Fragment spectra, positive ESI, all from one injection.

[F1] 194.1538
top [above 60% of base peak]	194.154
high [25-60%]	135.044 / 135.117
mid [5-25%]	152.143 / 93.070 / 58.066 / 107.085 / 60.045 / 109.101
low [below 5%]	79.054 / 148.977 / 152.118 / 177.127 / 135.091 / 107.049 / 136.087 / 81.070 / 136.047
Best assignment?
Likely formula C12H19NO ([M+H]+, ion C12H20NO+). Confidence 0.83. Retention time: 13.8 min.
Annotated peaks: 58.066 C3H8N+ | 60.045 C2H6NO+ | 79.054 C6H7+ | 93.070 C7H9+ | 107.049 C7H7O+ (loss of C5H13N) | 107.085 C8H11+ (loss of C4H9NO) | 109.101 C8H13+ (loss of C4H7NO) | 135.117 C10H15+ (loss of C2H5NO) | 152.143 C10H18N+ (loss of C2H2O) | 177.127 C12H17O+ (loss of NH3) | 194.154 C12H20NO+ (precursor)
Candidates for C12H19NO [M+H]+, with the chance of each: N-(1-adamantyl)acetamide, CC(=O)NC12CC3CC(CC(C3)C1)C2 (0.06) | N-(4,7,7-trimethyl-3-bicyclo[4.1.0]hept-4-enyl)acetamide, CC(=O)NC1CC2C(C=C1C)C2(C)C (0.04) | none of these (0.90)

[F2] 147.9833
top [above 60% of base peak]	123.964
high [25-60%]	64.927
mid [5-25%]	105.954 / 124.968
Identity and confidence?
Reads as inorganic or metal-containing ion. Confidence 0.80. Retention time: 13.8 min.

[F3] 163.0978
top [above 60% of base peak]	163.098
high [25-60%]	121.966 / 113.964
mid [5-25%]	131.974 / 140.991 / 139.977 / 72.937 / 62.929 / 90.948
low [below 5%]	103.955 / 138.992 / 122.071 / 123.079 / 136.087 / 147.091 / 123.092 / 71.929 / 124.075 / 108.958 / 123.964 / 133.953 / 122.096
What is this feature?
Ion formula probably C8H11N4+. Another ion of the same compound would help confirm this. Some main peaks are unassigned, so the spectrum may be mixed. Retention time: 13.8 min.

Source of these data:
Instrument: Q Exactive
Method: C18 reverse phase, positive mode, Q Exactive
Run type: blank
Dataset: ONR Primary - Rat - plasma
MassIVE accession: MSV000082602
